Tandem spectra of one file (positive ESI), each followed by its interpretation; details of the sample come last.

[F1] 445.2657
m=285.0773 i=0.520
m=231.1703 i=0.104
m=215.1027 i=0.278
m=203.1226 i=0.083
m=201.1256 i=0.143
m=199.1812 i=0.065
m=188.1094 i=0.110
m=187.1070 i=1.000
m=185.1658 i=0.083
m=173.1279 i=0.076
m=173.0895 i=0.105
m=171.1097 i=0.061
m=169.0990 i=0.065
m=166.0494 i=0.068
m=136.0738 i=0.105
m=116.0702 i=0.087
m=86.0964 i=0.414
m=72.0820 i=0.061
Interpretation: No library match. No confident formula. Low-mass fragments fit 173.1279 C8H17N2O2+, 116.0702 C5H10NO2+, 86.0964 C5H12N+. Eluted at 3.3 min.

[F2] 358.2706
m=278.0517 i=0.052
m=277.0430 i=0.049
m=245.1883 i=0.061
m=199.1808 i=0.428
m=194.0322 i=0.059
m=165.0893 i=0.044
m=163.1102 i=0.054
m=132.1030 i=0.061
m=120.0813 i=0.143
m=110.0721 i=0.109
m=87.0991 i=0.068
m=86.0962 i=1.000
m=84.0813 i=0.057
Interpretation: C18H36N3O4+; most likely C18H35N3O4 as [M+H]+. No structure assigned. (p = 0.94). Eluted at 3.6 min.
Structure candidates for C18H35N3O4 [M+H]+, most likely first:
  0.15 Leu-leu-leu, CC(C)CC(N)C(=O)NC(CC(C)C)C(=O)NC(CC(C)C)C(=O)O
  0.04 Ile-Ile-Ile, CCC(C)C(N)C(=O)NC(C(=O)NC(C(=O)O)C(C)CC)C(C)CC
  0.81 not listed
Peaks:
  199.1808 C11H23N2O+
  120.0813 C8H10N+
  86.0962 C5H12N+
  84.0813 C5H10N+

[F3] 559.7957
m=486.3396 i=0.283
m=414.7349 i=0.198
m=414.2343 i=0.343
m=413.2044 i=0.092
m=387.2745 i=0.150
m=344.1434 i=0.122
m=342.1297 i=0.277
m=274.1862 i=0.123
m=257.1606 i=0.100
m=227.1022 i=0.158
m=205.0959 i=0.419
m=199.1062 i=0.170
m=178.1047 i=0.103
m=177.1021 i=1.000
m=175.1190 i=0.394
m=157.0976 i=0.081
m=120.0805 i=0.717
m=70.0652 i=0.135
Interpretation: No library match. No confident formula. Low-mass fragments fit 120.0805 C8H10N+, 70.0652 C4H8N+. Eluted at 3.7 min.

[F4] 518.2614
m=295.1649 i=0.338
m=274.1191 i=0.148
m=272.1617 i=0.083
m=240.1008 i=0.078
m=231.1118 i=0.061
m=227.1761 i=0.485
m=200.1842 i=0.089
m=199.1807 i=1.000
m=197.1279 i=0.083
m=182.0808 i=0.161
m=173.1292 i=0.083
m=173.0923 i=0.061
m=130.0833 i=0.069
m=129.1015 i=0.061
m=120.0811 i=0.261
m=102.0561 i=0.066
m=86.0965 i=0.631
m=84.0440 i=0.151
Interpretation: C25H36N5O7+; most likely C25H35N5O7 as [M+H]+. No structure assigned. Class: Polypeptides. A better scan would help confirm this. (p = 0.92). Eluted at 3.7 min.
Structure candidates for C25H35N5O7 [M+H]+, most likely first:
  0.14 CC(C)C(NC(=O)C(NC(=O)C(Cc1c[nH]c2ccccc12)NC(=O)C(N)CC(=O)O)C(C)C)C(=O)O (in silico)
  0.86 not listed
Peaks:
  295.1649 C15H23N2O4+
  274.1191 C14H16N3O3+
  240.1008 C15H14NO2+
  231.1118 C13H15N2O2+
  227.1761 C12H23N2O2+
  199.1807 C11H23N2O+
  197.1279 C10H17N2O2+
  182.0808 C9H12NO3+
  173.1292 C8H17N2O2+
  173.0923 C7H13N2O3+
  129.1015 C6H13N2O+
  120.0811 C8H10N+
  86.0965 C5H12N+
  84.0440 C4H6NO+

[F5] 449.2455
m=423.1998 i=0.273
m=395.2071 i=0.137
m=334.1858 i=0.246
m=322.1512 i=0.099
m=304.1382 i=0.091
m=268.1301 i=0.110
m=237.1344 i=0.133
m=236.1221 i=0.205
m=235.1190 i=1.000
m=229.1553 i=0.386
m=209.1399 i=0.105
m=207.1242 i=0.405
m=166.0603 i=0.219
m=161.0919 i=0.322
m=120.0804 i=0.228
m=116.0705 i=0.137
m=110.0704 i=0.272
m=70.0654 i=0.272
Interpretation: Likely magnesium adduct ion: MgC17H37N4O8+. (p = 0.81). Eluted at 3.7 min.

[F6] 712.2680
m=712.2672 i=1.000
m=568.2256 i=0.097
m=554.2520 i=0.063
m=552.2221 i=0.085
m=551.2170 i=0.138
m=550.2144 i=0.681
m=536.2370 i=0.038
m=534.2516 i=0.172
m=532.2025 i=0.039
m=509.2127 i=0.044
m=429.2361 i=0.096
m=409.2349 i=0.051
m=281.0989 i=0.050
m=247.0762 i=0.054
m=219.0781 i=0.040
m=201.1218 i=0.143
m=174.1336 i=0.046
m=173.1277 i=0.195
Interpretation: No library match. No confident formula. Losses from the precursor: C6H10O5 to 550.2144. Eluted at 4.1 min.

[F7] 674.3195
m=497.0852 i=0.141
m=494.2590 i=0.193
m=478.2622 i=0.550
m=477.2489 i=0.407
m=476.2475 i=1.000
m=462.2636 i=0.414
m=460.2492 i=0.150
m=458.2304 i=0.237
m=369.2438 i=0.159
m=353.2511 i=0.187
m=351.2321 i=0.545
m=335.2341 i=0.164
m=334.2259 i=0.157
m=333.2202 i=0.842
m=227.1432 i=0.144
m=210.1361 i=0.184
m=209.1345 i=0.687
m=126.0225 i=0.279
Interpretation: Best ion formula, uncertain: C32H52NO12S+. (p = 0.59). Eluted at 4.1 min.
Structure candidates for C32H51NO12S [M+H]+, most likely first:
  0.08 CC(CCC(=O)NCCS(=O)(=O)O)C1CCC2C3C(O)CC4=CC(=O)CCC4(C)C3CC(OC3OC(CO)C(O)C(O)C3O)C12C (in silico)
  0.04 CC(CCC(=O)NCCS(=O)(=O)O)C1CCC2C3C(OC4OC(CO)C(O)C(O)C4O)CC4=CC(=O)CCC4(C)C3CC(O)C12C (in silico)
  0.88 not listed
Peaks:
  494.2590 C22H40NO11+
  478.2622 C26H40NO5S+
  462.2636 C29H36NO4+
  460.2492 C29H34NO4+
  369.2438 C27H31N+•
  353.2511 C21H37O2S+
  351.2321 C24H31O2+
  333.2202 C24H29O+
  227.1432 C16H19O+
  126.0225 C2H8NO3S+

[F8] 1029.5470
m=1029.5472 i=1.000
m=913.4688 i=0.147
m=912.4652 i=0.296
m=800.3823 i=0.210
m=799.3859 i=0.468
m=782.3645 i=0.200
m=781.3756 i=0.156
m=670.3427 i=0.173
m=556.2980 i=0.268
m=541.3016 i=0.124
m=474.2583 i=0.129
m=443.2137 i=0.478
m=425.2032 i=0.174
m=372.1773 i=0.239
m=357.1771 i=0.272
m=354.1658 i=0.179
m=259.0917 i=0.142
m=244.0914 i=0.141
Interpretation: Best ion formula, uncertain: C45H77N10O17+. (p = 0.65). Eluted at 4.1 min.
Peaks:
  1029.5472 C45H77N10O17+ precursor
  912.4652 C40H66N9O15+
  799.3859 C38H59N2O16+
  259.0917 C10H15N2O6+
  244.0914 C7H12N6O4+•

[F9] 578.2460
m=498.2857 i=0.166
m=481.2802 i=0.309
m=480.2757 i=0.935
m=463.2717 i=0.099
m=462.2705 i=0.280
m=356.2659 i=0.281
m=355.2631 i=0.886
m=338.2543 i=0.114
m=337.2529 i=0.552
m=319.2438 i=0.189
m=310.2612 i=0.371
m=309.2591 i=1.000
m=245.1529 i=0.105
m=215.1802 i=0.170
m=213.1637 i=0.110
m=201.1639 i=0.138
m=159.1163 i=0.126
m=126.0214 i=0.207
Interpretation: C26H44NO9S2+; most likely C26H43NO9S2 as [M+H]+. No structure assigned. Class: Steroids and steroid derivatives. (p = 0.91). Eluted at 4.2 min.
Structure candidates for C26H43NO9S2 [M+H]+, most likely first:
  0.15 CC(CCC(=O)NCCS(=O)(=O)O)C1CCC2C3CCC4CC(OS(=O)(=O)O)CCC4(C)C3CC(=O)C12C (in silico)
  0.85 not listed
Peaks:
  480.2757 C26H42NO5S+ loss of H2O4S
  355.2631 C24H35O2+
  337.2529 C24H33O+
  245.1529 C16H21O2+
  213.1637 C16H21+
  201.1639 C15H21+
  159.1163 C12H15+
  126.0214 C2H8NO3S+

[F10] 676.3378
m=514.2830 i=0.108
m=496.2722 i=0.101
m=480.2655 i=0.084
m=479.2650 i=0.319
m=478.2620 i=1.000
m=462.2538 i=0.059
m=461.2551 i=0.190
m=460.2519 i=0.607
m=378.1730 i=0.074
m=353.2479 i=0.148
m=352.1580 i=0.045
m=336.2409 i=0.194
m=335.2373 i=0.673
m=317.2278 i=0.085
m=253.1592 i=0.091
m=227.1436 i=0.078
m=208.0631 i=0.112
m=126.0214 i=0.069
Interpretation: C32H54NO12S+; most likely C32H53NO12S as [M+H]+. No structure assigned. (p = 0.83). Eluted at 4.3 min.
Peaks:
  514.2830 C26H44NO7S+
  496.2722 C26H42NO6S+
  478.2620 C26H40NO5S+
  460.2519 C22H38NO9+
  378.1730 C20H28NO4S+
  353.2479 C24H33O2+
  352.1580 C18H26NO4S+
  335.2373 C24H31O+
  253.1592 C18H21O+
  227.1436 C16H19O+
  208.0631 C7H14NO4S+
  126.0214 C2H8NO3S+

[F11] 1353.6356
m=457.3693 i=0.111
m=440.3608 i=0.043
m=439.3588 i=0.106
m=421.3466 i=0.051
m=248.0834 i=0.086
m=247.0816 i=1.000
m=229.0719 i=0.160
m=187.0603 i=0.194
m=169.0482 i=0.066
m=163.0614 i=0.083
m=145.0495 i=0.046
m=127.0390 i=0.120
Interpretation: Best ion formula, uncertain: C63H101O31+. (p = 0.89). Eluted at 4.3 min.
Peaks:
  421.3466 C30H45O+
  247.0816 C10H15O7+
  187.0603 C8H11O5+
  145.0495 C6H9O4+
  127.0390 C6H7O3+

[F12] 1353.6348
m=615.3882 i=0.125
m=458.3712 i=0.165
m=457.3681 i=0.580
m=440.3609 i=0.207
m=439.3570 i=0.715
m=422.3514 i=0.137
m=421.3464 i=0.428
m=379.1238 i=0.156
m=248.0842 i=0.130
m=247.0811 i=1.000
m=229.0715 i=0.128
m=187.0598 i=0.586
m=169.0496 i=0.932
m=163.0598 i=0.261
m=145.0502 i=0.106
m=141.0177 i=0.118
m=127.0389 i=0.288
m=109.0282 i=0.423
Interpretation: Best ion formula, uncertain: C63H101O31+. (p = 0.89). Eluted at 4.4 min.
Peaks:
  457.3681 C30H49O3+
  439.3570 C30H47O2+
  421.3464 C30H45O+
  379.1238 C15H23O11+
  247.0811 C10H15O7+
  187.0598 C8H11O5+
  169.0496 C8H9O4+
  163.0598 C6H11O5+
  145.0502 C6H9O4+
  141.0177 C6H5O4+
  127.0389 C6H7O3+
  109.0282 C6H5O2+

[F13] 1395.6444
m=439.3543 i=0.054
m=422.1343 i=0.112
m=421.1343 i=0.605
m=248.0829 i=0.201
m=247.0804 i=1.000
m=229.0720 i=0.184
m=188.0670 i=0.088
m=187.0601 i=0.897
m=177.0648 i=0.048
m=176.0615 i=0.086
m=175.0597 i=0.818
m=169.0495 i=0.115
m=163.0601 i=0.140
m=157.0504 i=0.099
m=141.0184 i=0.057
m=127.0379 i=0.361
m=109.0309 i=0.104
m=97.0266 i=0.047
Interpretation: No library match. No confident formula. Low-mass fragments fit 169.0495 C8H9O4+, 163.0601 C6H11O5+, 157.0504 C8H5N4+, 141.0184 C6H5O4+. Eluted at 4.5 min.

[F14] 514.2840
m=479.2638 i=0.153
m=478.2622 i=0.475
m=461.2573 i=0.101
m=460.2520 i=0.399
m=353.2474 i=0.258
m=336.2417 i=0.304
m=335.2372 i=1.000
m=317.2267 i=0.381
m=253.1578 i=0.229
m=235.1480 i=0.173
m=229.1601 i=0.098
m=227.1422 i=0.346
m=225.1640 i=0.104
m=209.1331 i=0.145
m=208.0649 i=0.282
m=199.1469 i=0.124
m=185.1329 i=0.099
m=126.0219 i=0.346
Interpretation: Tentatively 7-oxo-taurodeoxycholate, CC(CCC(=O)NCCS(=O)(=O)O)C1CCC2C3C(=O)CC4CC(O)CCC4(C)C3CC(O)C12C (C26H43NO7S, [M+H]+). (p = 0.69). Eluted at 4.5 min.
Structure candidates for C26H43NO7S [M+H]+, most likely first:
  0.69 7-oxo-taurodeoxycholate, CC(CCC(=O)NCCS(=O)(=O)O)C1CCC2C3C(=O)CC4CC(O)CCC4(C)C3CC(O)C12C
  0.31 not listed
Peaks:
  478.2622 C26H40NO5S+ loss of 2 H2O
  460.2520 C26H38NO4S+ loss of 3 H2O
  353.2474 C24H33O2+
  335.2372 C24H31O+
  317.2267 C24H29+
  253.1578 C18H21O+
  235.1480 C18H19+
  227.1422 C16H19O+
  225.1640 C17H21+
  209.1331 C16H17+
  199.1469 C15H19+
  185.1329 C14H17+
  126.0219 C2H8NO3S+

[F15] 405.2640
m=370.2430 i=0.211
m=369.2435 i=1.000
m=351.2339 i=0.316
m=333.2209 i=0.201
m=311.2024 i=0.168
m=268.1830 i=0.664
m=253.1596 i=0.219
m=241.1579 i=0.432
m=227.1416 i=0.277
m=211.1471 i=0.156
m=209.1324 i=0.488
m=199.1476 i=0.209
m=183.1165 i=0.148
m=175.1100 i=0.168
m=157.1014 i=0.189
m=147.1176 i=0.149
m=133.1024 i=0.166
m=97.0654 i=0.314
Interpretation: The ion is C24H37O5+. Eluted at 4.9 min.

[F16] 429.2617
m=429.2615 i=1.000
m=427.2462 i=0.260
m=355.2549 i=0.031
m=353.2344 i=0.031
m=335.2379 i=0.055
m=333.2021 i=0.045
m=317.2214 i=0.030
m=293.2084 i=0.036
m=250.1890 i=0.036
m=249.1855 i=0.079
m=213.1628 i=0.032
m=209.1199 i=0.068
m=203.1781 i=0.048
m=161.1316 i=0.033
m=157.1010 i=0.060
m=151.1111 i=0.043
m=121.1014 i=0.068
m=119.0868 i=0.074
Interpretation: Best ion formula, uncertain: C24H38NaO5+. Eluted at 5.0 min.

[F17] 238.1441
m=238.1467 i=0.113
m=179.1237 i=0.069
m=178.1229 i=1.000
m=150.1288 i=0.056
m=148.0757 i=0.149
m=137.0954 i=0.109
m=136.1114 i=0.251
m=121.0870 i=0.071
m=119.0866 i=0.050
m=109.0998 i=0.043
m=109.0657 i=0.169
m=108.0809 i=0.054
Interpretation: C13H20NO3+; most likely C13H19NO3 as [M+H]+. No structure assigned. (p = 0.86). Eluted at 5.1 min.
Peaks:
  178.1229 C11H16NO+ loss of C2H4O2
  148.0757 C9H10NO+ loss of C4H10O2
  137.0954 C9H13O+
  136.1114 C9H14N+
  108.0809 C7H10N+

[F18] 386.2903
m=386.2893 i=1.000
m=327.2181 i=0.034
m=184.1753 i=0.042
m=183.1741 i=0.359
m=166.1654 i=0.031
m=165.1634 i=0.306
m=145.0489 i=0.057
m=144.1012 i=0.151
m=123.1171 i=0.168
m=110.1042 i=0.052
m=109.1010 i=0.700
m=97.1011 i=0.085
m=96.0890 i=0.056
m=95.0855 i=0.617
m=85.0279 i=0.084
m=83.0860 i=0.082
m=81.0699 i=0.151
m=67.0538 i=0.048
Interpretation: C21H40NO5+; most likely C21H39NO5 as [M+H]+. No structure assigned. (p = 0.85). Eluted at 5.4 min.
Peaks:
  386.2893 C21H40NO5+ precursor
  183.1741 C12H23O+
  165.1634 C12H21+
  145.0489 C6H9O4+
  144.1012 C7H14NO2+
  123.1171 C9H15+
  109.1010 C8H13+
  97.1011 C7H13+
  95.0855 C7H11+
  85.0279 C4H5O2+
  83.0860 C6H11+
  81.0699 C6H9+
  67.0538 C5H7+

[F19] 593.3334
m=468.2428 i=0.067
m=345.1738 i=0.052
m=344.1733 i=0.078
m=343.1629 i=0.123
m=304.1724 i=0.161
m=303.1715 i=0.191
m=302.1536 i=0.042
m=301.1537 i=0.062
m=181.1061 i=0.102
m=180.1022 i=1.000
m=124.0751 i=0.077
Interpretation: Tentatively Urobilinogen, CCC1=C(C)C(Cc2[nH]c(Cc3[nH]c(CC4NC(=O)C(C)=C4CC)c(C)c3CCC(=O)O)c(CCC(=O)O)c2C)NC1=O (C33H44N4O6, [M+H]+). Class: Tetrapyrroles and derivatives. (p = 0.64). Eluted at 5.5 min.
Structure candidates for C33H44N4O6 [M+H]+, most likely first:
  0.64 Urobilinogen, CCC1=C(C)C(Cc2[nH]c(Cc3[nH]c(CC4NC(=O)C(C)=C4CC)c(C)c3CCC(=O)O)c(CCC(=O)O)c2C)NC1=O
  0.06 CCC1=C(C)C(Cc2[nH]c(Cc3[nH]c(CC4NC(=O)C(CC)=C4C)c(C)c3CCC(=O)O)c(CCC(=O)O)c2C)NC1=O
  0.30 not listed
Peaks:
  303.1715 C20H21N3+•
  302.1536 C21H20NO+
  301.1537 C17H21N2O3+
  180.1022 C10H14NO2+
  124.0751 C7H10NO+

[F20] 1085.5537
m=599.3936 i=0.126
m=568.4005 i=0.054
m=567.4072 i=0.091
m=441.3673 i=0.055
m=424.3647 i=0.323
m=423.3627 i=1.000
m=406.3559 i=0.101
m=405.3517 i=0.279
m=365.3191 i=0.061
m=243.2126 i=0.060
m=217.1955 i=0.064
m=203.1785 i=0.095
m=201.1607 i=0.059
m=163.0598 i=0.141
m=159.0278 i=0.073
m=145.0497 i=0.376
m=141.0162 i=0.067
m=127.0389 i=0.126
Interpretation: Tentatively CC1=C(O)C(=O)CC(OC2CC(C)(C)CC3C4=CCC5C6(C)CCC(OC7OC(C(=O)O)C(O)C(O)C7OC7OC(CO)C(O)C(O)C7OC7OC(CO)C(O)C(O)C7O)C(C)(CO)C6CCC5(C)C4(C)CCC23C)O1 or a related isomer (C54H84O22, [M+H]+). (p = 0.69). Eluted at 5.6 min.
Structure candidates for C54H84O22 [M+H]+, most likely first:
  0.69 CC1=C(O)C(=O)CC(OC2CC(C)(C)CC3C4=CCC5C6(C)CCC(OC7OC(C(=O)O)C(O)C(O)C7OC7OC(CO)C(O)C(O)C7OC7OC(CO)C(O)C(O)C7O)C(C)(CO)C6CCC5(C)C4(C)CCC23C)O1
  0.07 CC1=C(O)C(=O)CC(OC23CCC(C)(C)CC2C2=CCC4C5(C)CCC(OC6OC(C(=O)O)C(O)C(O)C6OC6OC(CO)C(O)C(O)C6OC6OC(CO)C(O)C(O)C6O)C(C)(CO)C5CCC4(C)C2(C)CC3C)O1
  0.24 not listed
Peaks:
  599.3936 C36H55O7+
  423.3627 C30H47O+
  405.3517 C30H45+
  365.3191 C27H41+
  217.1955 C16H25+
  203.1785 C15H23+
  163.0598 C6H11O5+
  159.0278 C6H7O5+
  145.0497 C6H9O4+
  127.0389 C6H7O3+

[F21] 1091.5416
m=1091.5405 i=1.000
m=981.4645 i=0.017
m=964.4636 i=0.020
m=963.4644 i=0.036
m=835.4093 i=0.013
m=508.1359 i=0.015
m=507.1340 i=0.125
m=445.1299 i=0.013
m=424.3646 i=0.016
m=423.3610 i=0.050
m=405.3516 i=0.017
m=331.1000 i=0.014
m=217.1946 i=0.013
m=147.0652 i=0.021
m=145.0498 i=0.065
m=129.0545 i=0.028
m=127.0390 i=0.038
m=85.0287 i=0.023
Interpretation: [M+Na]+ of C54H84O21; probably Soyasaponin bg, CC1=C(O)C(=O)CC(OC2CC(C)(C)CC3C4=CCC5C6(C)CCC(OC7OC(C(=O)O)C(O)C(O)C7OC7OC(CO)C(O)C(O)C7OC7OC(C)C(O)C(O)C7O)C(C)(CO)C6CCC5(C)C4(C)CCC23C)O1 or a near isomer. (p = 0.79). Eluted at 5.7 min.
Structure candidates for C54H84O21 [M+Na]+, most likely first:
  0.79 Soyasaponin bg, CC1=C(O)C(=O)CC(OC2CC(C)(C)CC3C4=CCC5C6(C)CCC(OC7OC(C(=O)O)C(O)C(O)C7OC7OC(CO)C(O)C(O)C7OC7OC(C)C(O)C(O)C7O)C(C)(CO)C6CCC5(C)C4(C)CCC23C)O1
  0.21 not listed
Peaks:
  1091.5405 C54H84NaO21+ precursor
  445.1299 C17H26NaO12+
  423.3610 C30H47O+
  405.3516 C30H45+
  331.1000 C12H20NaO9+
  217.1946 C16H25+
  147.0652 C6H11O4+
  145.0498 C6H9O4+
  129.0545 C6H9O3+
  127.0390 C6H7O3+
  85.0287 C4H5O2+

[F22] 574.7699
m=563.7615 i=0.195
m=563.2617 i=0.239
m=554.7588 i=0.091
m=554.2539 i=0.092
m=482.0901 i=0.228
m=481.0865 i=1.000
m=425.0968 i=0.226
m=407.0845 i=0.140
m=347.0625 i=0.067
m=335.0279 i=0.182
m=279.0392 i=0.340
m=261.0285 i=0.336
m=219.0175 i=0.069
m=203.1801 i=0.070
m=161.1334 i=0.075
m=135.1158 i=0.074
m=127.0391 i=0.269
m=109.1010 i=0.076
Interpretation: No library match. No confident formula. Low-mass fragments fit 127.0391 C6H7O3+, 109.1010 C8H13+. Eluted at 5.7 min.

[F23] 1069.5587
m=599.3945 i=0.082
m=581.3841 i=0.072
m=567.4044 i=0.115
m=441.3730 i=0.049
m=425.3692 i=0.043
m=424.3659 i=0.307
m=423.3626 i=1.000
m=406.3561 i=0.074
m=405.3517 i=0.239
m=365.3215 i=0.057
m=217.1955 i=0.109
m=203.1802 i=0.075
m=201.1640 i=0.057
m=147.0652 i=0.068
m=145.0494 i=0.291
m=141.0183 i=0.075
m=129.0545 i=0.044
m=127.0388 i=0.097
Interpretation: [M+H]+ of C54H84O21; probably Soyasaponin bg, CC1=C(O)C(=O)CC(OC2CC(C)(C)CC3C4=CCC5C6(C)CCC(OC7OC(C(=O)O)C(O)C(O)C7OC7OC(CO)C(O)C(O)C7OC7OC(C)C(O)C(O)C7O)C(C)(CO)C6CCC5(C)C4(C)CCC23C)O1 or a near isomer. (p = 0.72). Eluted at 5.7 min.
Structure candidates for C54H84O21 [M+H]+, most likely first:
  0.72 Soyasaponin bg, CC1=C(O)C(=O)CC(OC2CC(C)(C)CC3C4=CCC5C6(C)CCC(OC7OC(C(=O)O)C(O)C(O)C7OC7OC(CO)C(O)C(O)C7OC7OC(C)C(O)C(O)C7O)C(C)(CO)C6CCC5(C)C4(C)CCC23C)O1
  0.28 not listed
Peaks:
  599.3945 C36H55O7+
  441.3730 C30H49O2+
  423.3626 C30H47O+
  405.3517 C30H45+
  217.1955 C16H25+
  203.1802 C15H23+
  201.1640 C15H21+
  147.0652 C6H11O4+
  145.0494 C6H9O4+
  141.0183 C6H5O4+
  129.0545 C6H9O3+
  127.0388 C6H7O3+

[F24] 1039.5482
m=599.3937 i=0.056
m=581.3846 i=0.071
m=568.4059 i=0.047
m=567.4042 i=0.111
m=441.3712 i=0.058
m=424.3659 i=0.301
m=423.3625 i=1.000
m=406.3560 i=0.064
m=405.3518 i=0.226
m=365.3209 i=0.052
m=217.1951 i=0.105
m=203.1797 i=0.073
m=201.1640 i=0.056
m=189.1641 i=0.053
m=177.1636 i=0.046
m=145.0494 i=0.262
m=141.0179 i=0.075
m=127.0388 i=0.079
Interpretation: [M+H]+ of C53H82O20; probably 3-Rha(1-2)Ara(1-2)GluA-22-DDMP Soyasaponenol B (NMR), CC1=C(O)C(=O)CC(OC2CC(C)(C)CC3C4=CCC5C6(C)CCC(OC7OC(C(=O)O)C(O)C(O)C7OC7OCC(O)C(O)C7OC7OC(C)C(O)C(O)C7O)C(C)(CO)C6CCC5(C)C4(C)CCC23C)O1 or a near isomer. (p = 0.80). Eluted at 5.8 min.
Structure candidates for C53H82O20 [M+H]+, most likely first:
  0.80 3-Rha(1-2)Ara(1-2)GluA-22-DDMP Soyasaponenol B (NMR), CC1=C(O)C(=O)CC(OC2CC(C)(C)CC3C4=CCC5C6(C)CCC(OC7OC(C(=O)O)C(O)C(O)C7OC7OCC(O)C(O)C7OC7OC(C)C(O)C(O)C7O)C(C)(CO)C6CCC5(C)C4(C)CCC23C)O1
  0.20 not listed
Peaks:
  599.3937 C36H55O7+
  581.3846 C36H53O6+
  441.3712 C30H49O2+
  423.3625 C30H47O+
  405.3518 C30H45+
  365.3209 C27H41+
  217.1951 C16H25+
  203.1797 C15H23+
  201.1640 C15H21+
  189.1641 C14H21+
  177.1636 C13H21+
  145.0494 C6H9O4+
  141.0179 C6H5O4+
  127.0388 C6H7O3+

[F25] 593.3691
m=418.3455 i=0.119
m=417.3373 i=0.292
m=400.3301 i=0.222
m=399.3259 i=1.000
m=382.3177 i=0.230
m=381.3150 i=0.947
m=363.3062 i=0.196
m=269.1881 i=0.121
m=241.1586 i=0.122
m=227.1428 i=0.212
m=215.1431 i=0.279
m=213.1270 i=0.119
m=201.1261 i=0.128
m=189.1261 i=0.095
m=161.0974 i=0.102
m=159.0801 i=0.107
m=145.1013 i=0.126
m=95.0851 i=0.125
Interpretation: C33H53O9+; most likely C33H52O9 as [M+H]+. No structure assigned. (p = 0.73). Eluted at 6.1 min.
Peaks:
  417.3373 C27H45O3+
  399.3259 C27H43O2+
  381.3150 C27H41O+
  241.1586 C17H21O+
  227.1428 C16H19O+
  215.1431 C15H19O+
  213.1270 C15H17O+
  159.0801 C11H11O+
  145.1013 C11H13+
  95.0851 C7H11+

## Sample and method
Source: Acinonyx jubatus
MS platform: maXis
Sample: method: C18 positive ESI maXis; health: healthy; material: feces; treatment: diet change to new meat diet; time: DAY 21
Dataset: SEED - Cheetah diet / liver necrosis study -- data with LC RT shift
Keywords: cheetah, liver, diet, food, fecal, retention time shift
